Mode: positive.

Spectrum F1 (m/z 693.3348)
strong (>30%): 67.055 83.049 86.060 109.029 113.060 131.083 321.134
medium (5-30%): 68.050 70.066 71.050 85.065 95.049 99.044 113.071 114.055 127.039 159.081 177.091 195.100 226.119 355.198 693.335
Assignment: Fragments with one fitting formula: 114.055 C5H8NO2+, 113.071 C5H9N2O+, 86.060 C4H8NO+, 70.066 C4H8N+, 68.050 C4H6N+, 67.055 C5H7+. Tentative formulas, best first: C38H49N2O10+ (95% of fragment height). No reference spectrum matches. Elutes at 221 s.

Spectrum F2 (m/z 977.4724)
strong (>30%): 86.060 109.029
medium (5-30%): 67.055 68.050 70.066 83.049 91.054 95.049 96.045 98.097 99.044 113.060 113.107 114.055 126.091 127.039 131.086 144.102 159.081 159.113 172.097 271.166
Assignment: Fragments with one fitting formula: 131.086 C10H11+, 114.055 C5H8NO2+, 113.107 C6H13N2+, 98.097 C6H12N+, 91.054 C7H7+, 86.060 C4H8NO+, 70.066 C4H8N+, 68.050 C4H6N+, 67.055 C5H7+. No confident formula. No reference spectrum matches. Elutes at 229 s.

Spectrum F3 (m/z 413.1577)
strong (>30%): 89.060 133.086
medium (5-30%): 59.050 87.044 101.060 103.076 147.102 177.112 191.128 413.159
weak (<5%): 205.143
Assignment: Fragments with one fitting formula: 89.060 C4H9O2+, 87.044 C4H7O2+, 59.050 C3H7O+. Tentative formulas, best first: C23H25O7+ (88% of fragment height); C16H30O10P+ (95% of fragment height). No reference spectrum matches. Elutes at 220 s.

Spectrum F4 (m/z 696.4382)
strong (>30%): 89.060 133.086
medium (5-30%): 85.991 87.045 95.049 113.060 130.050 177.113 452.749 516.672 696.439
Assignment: Likely HO-PEG15-OH, OCCOCCOCCOCCOCCOCCOCCOCCOCCOCCOCCOCCOCCOCCOCCO (C30H62O16, [M+NH4]+). Class: Organooxygen compounds. Estimated probability 0.87. Elutes at 226 s.
Candidates for C30H62O16 [M+NH4]+, with the chance of each: 87% HO-PEG15-OH, OCCOCCOCCOCCOCCOCCOCCOCCOCCOCCOCCOCCOCCOCCOCCO | 13% something else
Peaks: 87.045: C4H7O2+ | 89.060: C4H9O2+ | 95.049: C6H7O+ | 113.060: C6H9O2+ | 133.086: C6H13O3+ | 177.113: C8H17O4+ | 696.439: C30H66NO16+ precursor

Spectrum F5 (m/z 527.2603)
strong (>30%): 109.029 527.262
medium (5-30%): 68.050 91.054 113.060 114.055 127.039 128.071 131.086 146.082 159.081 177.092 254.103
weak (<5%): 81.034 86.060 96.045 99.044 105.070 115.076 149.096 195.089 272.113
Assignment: Fragments with one fitting formula: 131.086 C10H11+, 114.055 C5H8NO2+, 105.070 C8H9+, 91.054 C7H7+, 86.060 C4H8NO+, 68.050 C4H6N+. No confident formula. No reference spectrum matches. Elutes at 216 s.

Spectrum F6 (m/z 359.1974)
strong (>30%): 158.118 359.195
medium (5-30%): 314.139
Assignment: Best ion formula, uncertain: C20H27N2O4+. Estimated probability 0.72. Elutes at 234 s.
Peaks: 158.118: C8H16NO2+ | 314.139: C18H20NO4+ (C2H7N lost) | 359.195: C20H27N2O4+ precursor

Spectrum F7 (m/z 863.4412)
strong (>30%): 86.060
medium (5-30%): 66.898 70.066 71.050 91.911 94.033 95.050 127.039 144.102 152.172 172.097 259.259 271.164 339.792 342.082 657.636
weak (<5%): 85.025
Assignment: Fragments with one fitting formula: 86.060 C4H8NO+, 70.066 C4H8N+. No confident formula. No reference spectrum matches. Elutes at 212 s.

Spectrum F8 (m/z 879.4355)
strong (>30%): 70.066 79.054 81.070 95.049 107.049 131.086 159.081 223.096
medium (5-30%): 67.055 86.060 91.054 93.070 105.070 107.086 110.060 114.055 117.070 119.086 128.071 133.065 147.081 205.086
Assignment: Fragments with one fitting formula: 131.086 C10H11+, 119.086 C9H11+, 114.055 C5H8NO2+, 107.086 C8H11+, 105.070 C8H9+, 93.070 C7H9+, 91.054 C7H7+, 86.060 C4H8NO+, 81.070 C6H9+, 79.054 C6H7+, 70.066 C4H8N+, 67.055 C5H7+. No confident formula. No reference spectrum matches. Elutes at 230 s.

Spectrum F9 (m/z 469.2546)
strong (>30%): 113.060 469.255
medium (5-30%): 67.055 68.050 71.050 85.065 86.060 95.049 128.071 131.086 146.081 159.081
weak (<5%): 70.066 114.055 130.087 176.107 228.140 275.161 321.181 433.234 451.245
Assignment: Fragments with one fitting formula: 146.081 C6H12NO3+, 131.086 C10H11+, 114.055 C5H8NO2+, 86.060 C4H8NO+, 70.066 C4H8N+, 68.050 C4H6N+, 67.055 C5H7+. Tentative formulas, best first: C23H37N2O8+ (100% of fragment height). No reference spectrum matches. Elutes at 214 s.

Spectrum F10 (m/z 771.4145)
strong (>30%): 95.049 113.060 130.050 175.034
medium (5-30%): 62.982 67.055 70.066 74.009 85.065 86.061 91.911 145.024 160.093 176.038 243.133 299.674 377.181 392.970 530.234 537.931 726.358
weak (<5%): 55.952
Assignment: C35H59N6O13+; most likely C35H58N6O13 as [M+H]+. No structure assigned. Estimated probability 0.77. Elutes at 213 s.
Peaks: 67.055: C5H7+ | 70.066: C4H8N+ | 85.065: C5H9O+ | 86.061: C4H8NO+ | 95.049: C6H7O+ | 113.060: C6H9O2+ | 130.050: C5H8NO3+ | 726.358: C33H52N5O13+ (C2H7N lost)

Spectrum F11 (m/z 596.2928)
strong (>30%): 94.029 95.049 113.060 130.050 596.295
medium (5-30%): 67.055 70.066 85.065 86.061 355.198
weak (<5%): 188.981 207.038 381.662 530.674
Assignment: Fragments with one fitting formula: 86.061 C4H8NO+, 70.066 C4H8N+, 67.055 C5H7+. No confident formula. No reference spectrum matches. Elutes at 214 s.

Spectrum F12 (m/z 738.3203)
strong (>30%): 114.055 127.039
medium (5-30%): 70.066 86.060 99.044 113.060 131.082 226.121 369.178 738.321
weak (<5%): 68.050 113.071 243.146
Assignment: Fragments with one fitting formula: 114.055 C5H8NO2+, 86.060 C4H8NO+, 70.066 C4H8N+. No confident formula. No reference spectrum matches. Elutes at 227 s.

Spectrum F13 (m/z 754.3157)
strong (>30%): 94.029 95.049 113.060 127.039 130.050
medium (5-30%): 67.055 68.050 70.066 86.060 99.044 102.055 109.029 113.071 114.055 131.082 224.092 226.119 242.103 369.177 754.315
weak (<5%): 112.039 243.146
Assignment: Fragments with one fitting formula: 114.055 C5H8NO2+, 113.071 C5H9N2O+, 102.055 C4H8NO2+, 86.060 C4H8NO+, 70.066 C4H8N+, 68.050 C4H6N+, 67.055 C5H7+. No confident formula. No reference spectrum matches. Elutes at 219 s.

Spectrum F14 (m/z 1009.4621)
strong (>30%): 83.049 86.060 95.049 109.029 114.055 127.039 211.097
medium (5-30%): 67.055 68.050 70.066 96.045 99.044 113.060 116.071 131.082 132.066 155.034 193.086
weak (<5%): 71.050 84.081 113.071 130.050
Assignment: Fragments with one fitting formula: 132.066 C5H10NO3+, 116.071 C5H10NO2+, 114.055 C5H8NO2+, 86.060 C4H8NO+, 70.066 C4H8N+, 68.050 C4H6N+, 67.055 C5H7+. No confident formula. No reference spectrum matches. Elutes at 223 s.

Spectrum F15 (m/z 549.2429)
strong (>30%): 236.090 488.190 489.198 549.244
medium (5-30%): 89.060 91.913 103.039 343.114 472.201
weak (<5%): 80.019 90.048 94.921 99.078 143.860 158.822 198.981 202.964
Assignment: Fragments with one fitting formula: 103.039 C4H7O3+, 89.060 C4H9O2+. No confident formula. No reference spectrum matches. Elutes at 210 s.

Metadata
Organisms in the study include: Phaeomoniella chlamydospora, Phaeoacremonium aleophilum, Eutypa lata
Mass spectrometer: Q Exactive
Study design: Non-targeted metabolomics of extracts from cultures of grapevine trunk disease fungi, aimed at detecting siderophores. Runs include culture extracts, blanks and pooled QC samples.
Run details: material: fungal culture extract
Study: Fungal Siderophores
